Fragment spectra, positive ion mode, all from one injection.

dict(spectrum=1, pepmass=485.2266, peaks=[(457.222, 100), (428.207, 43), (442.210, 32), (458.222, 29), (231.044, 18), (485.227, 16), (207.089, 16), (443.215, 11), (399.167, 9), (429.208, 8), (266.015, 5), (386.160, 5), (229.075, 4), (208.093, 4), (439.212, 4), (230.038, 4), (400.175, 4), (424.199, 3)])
Best ion formula, uncertain: C25H30N6NaO3+. It comes off at 4.2 min.

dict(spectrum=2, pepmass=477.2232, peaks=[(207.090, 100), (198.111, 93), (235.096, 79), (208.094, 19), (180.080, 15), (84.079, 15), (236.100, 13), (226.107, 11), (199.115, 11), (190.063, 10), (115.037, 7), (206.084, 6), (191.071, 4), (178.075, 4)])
Best ion formula, uncertain: C25H29N6O4+. It comes off at 4.1 min.
Annotated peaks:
84.079: C5H10N+
180.080: C13H10N+
190.063: C14H8N+
198.111: C10H16NO3+
207.090: C14H11N2+

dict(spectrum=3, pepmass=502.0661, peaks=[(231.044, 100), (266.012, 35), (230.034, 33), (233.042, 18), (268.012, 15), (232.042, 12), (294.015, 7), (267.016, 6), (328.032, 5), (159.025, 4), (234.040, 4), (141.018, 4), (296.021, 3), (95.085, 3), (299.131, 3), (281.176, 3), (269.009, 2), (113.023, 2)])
C21H22Cl2NO9+; most likely C21H21Cl2NO9 as [M+H]+. No structure assigned. Likely class: Organooxygen compounds. It comes off at 4.6 min.
Candidates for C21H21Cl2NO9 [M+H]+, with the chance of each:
COC(=O)Cc1cc(OC2OC(C(=O)O)C(O)C(O)C2O)ccc1Nc1c(Cl)cccc1Cl (in silico), p=12%
none of these, p=88%
Annotated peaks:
232.042: C8H10NO7+
266.012: C13H10Cl2NO+
328.032: C11H16Cl2NO6+

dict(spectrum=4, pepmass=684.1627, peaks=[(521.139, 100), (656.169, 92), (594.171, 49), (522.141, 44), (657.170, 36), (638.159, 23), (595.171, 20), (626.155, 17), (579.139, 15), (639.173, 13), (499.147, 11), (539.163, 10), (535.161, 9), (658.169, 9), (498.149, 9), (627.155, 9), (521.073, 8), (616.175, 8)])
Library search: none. No confident formula. Precursor loses CO to 656.169, CH2O2 to 638.159. It comes off at 5.6 min.

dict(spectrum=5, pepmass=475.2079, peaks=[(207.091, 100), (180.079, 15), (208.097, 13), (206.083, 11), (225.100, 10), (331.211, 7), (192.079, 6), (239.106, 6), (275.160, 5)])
Best ion formula, uncertain: C25H27N6O4+. It comes off at 3.7 min.
Annotated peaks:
180.079: C13H10N+
192.079: C14H10N+
207.091: C14H11N2+
208.097: C11H14NO3+
225.100: C14H13N2O+
239.106: C16H15O2+

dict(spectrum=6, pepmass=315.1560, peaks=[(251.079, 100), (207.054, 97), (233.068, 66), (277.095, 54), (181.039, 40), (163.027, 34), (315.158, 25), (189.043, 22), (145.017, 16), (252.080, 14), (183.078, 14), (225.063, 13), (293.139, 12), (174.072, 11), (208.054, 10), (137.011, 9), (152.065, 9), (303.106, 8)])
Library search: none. No confident formula. It comes off at 3.4 min.

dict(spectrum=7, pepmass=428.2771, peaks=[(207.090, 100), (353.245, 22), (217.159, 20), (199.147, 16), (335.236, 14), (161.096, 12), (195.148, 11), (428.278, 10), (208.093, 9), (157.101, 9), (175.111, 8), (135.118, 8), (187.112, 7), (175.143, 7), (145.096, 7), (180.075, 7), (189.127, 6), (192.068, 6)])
The ion is C26H38NO4+. A better scan would help confirm this. It comes off at 5.7 min.

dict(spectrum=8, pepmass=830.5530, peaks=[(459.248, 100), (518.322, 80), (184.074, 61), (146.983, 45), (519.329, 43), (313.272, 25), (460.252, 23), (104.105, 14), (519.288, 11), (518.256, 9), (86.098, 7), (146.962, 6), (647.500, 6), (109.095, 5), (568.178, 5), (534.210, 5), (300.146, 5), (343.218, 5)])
C42H82NNaO11P+; most likely C42H82NO11P as [M+Na]+. No structure assigned. It comes off at 6.5 min.
Candidates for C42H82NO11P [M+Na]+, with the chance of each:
CCCCCCCCCCCCCCCC(=O)OCC(COP(=O)([O-])OCC[N+](C)(C)C)OC(=O)CCCCCCCC1OOC(CCCCCCCC)O1, p=38%
none of these, p=62%
Annotated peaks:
104.105: C5H14NO+
146.983: C4H4O4P+
184.074: C12H10NO+
313.272: C19H37O3+
519.288: C22H48O11P+

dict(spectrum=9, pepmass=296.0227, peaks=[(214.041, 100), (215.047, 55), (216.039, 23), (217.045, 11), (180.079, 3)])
[M+H]+ of C14H11Cl2NO2, probably Diclofenac, O=C(O)Cc1ccccc1Nc1c(Cl)cccc1Cl. Likely class: Benzene and substituted derivatives. It comes off at 5.7 min.
Candidates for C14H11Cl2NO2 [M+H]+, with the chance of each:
Diclofenac, O=C(O)Cc1ccccc1Nc1c(Cl)cccc1Cl, p=89%
2-[3-amino-2-(2,6-dichlorophenyl)phenyl]acetic acid, Nc1cccc(CC(=O)O)c1-c1c(Cl)cccc1Cl, p=5%
none of these, p=6%
Annotated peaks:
214.041: C13H9ClN+

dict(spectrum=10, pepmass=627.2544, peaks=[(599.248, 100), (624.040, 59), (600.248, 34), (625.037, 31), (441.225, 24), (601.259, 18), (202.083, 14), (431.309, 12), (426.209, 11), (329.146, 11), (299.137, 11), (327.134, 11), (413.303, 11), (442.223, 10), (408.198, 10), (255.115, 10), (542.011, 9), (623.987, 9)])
Best ion formula, uncertain: C31H36N6NaO7+. This ion alone may not settle the call. It comes off at 4.5 min.

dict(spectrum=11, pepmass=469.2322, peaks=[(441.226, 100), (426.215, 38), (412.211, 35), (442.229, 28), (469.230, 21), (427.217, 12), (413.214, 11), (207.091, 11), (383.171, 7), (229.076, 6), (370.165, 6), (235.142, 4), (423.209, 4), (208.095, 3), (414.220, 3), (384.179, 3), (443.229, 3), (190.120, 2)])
The ion is C25H30N6NaO2+. It comes off at 4.9 min.

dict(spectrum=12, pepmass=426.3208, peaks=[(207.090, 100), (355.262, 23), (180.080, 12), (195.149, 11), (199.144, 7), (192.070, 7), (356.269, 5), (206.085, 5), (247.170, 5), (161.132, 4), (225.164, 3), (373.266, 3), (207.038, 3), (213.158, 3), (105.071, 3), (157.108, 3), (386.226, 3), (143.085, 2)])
The ion is C24H44NO5+. A better scan would help confirm this. It comes off at 5.2 min.

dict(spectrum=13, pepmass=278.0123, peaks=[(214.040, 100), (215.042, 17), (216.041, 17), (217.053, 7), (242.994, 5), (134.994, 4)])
C14H10Cl2NO+; most likely C14H9Cl2NO as [M+H]+. No structure assigned. A better scan would help confirm this. It comes off at 5.7 min.
Candidates, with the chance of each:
1-(2,6-Dichlorophenyl)-2-indolinone, Oc1cc2ccccc2n1-c1c(Cl)cccc1Cl as [M+H]+, p=41%
Diclofenac, O=C(O)Cc1ccccc1Nc1c(Cl)cccc1Cl as [M+H-H2O]+, p=6%
none of these, p=53%
Annotated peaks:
214.040: C13H9ClN+

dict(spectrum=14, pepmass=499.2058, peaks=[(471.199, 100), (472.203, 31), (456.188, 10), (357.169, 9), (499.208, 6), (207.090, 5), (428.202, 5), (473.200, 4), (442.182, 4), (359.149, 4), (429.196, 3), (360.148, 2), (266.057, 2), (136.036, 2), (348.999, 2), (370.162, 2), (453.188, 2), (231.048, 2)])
Best ion formula, uncertain: C25H28N6NaO4+. This ion alone may not settle the call. It comes off at 4.1 min.

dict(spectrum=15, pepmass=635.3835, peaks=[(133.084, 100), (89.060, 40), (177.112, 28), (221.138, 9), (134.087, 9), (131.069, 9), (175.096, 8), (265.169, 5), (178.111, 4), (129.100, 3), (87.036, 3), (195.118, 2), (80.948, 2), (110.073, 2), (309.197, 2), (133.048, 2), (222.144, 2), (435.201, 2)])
[M+H]+ of C28H58O15; best candidate, uncertain: HO-PEG14-OH, OCCOCCOCCOCCOCCOCCOCCOCCOCCOCCOCCOCCOCCOCCO. Likely class: Organooxygen compounds. It comes off at 3.5 min.
Candidates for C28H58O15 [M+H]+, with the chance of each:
HO-PEG14-OH, OCCOCCOCCOCCOCCOCCOCCOCCOCCOCCOCCOCCOCCOCCO, p=66%
none of these, p=34%
Annotated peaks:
89.060: C4H9O2+
131.069: C6H11O3+
133.084: C6H13O3+
175.096: C8H15O4+
177.112: C8H17O4+
221.138: C10H21O5+

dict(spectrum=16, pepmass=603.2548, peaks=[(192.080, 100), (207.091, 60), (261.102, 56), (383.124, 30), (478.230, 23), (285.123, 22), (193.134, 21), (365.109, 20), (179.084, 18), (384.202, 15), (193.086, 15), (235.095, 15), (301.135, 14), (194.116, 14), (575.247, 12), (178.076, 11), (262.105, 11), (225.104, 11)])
Best ion formula, uncertain: C31H35N6O7+. It comes off at 4.4 min.
Annotated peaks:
179.084: C14H11+
192.080: C14H10N+
193.134: C11H17N2O+
194.116: C11H16NO2+
207.091: C14H11N2+
261.102: C17H13N2O+

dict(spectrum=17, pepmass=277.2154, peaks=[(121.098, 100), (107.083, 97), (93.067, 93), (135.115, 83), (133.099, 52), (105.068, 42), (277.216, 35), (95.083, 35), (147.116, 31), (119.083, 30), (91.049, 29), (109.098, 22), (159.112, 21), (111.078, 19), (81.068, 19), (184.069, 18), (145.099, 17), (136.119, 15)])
The ion is C18H29O2+. This ion alone may not settle the call. Some main peaks are unassigned, so the spectrum may be mixed. It comes off at 6.4 min.

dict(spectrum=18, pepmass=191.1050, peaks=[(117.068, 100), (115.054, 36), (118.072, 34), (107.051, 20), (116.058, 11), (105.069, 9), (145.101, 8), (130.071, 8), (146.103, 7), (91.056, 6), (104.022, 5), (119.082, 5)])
Best ion formula, uncertain: C12H15O2+. Possibly formed in the source. It comes off at 4.0 min.
Annotated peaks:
105.069: C8H9+
115.054: C9H7+
117.068: C9H9+
145.101: C11H13+

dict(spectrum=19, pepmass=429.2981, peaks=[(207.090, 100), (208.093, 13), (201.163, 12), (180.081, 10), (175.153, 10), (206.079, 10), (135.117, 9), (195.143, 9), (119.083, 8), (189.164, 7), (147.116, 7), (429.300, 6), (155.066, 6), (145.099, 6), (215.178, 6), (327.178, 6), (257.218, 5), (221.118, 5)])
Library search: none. No confident formula. Fragments with one fitting formula: 147.116 C11H15+, 135.117 C10H15+. It comes off at 5.9 min.

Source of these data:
Sample origin: Homo sapiens
Mass spectrometer: maXis
Material: plasma
Study: S aureus infection biomarkers
